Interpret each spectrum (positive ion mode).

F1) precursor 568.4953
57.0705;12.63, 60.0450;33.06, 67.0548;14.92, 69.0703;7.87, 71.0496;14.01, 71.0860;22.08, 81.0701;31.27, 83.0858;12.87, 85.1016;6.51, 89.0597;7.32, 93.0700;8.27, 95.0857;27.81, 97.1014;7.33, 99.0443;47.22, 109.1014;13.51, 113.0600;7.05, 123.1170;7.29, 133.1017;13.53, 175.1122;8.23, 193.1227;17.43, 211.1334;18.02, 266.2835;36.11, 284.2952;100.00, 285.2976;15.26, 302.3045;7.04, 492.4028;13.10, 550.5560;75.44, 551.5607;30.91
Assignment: Small ions: 133.1017 C10H13+, 123.1170 C9H15+, 113.0600 C6H9O2+, 109.1014 C8H13+, 97.1014 C7H13+, 95.0857 C7H11+, 93.0700 C7H9+, 89.0597 C4H9O2+, 85.1016 C6H13+, 83.0858 C6H11+, 81.0701 C6H9+, 71.0860 C5H11+, 71.0496 C4H7O+, 69.0703 C5H9+, 67.0548 C5H7+, 60.0450 C2H6NO+, 57.0705 C4H9+. Eluted at 6.2 min.

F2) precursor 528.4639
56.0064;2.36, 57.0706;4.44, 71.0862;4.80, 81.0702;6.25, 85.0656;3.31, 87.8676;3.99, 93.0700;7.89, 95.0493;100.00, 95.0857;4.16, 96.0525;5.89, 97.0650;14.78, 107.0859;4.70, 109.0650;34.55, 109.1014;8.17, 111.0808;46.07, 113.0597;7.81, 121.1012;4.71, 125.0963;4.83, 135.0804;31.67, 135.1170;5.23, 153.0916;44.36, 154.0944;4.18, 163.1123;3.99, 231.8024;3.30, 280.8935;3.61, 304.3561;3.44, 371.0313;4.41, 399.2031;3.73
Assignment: Tentative composition C31H62NO5+. Another ion of the same compound would help confirm this. Eluted at 6.2 min.
Peaks: 57.0706 C4H9+; 71.0862 C5H11+; 81.0702 C6H9+; 93.0700 C7H9+; 95.0493 C6H7O+; 95.0857 C7H11+; 97.0650 C6H9O+; 107.0859 C8H11+; 109.0650 C7H9O+; 109.1014 C8H13+; 111.0808 C7H11O+; 113.0597 C6H9O2+; 121.1012 C9H13+; 125.0963 C8H13O+; 135.0804 C9H11O+; 135.1170 C10H15+; 153.0916 C9H13O2+

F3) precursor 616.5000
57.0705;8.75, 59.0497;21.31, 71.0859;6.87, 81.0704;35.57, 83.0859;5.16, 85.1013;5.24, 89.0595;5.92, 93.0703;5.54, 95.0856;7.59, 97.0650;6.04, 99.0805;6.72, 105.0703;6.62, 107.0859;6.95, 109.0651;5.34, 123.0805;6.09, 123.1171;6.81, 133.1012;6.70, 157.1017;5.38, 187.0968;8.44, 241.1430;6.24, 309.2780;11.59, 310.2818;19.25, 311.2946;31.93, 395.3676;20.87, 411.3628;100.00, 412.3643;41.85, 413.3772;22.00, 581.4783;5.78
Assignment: Small ions: 157.1017 C12H13+, 133.1012 C10H13+, 123.1171 C9H15+, 109.0651 C7H9O+, 107.0859 C8H11+, 105.0703 C8H9+, 95.0856 C7H11+, 93.0703 C7H9+, 89.0595 C4H9O2+, 85.1013 C6H13+, 83.0859 C6H11+, 81.0704 C6H9+, 71.0859 C5H11+, 59.0497 C3H7O+, 57.0705 C4H9+. Eluted at 6.2 min.

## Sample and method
Sample origin: Homo sapiens
Acquired on: Q Exactive
Material: feces
Time: day 1
Method: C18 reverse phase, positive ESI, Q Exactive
Extract: ethanol-water (9:1)
Repository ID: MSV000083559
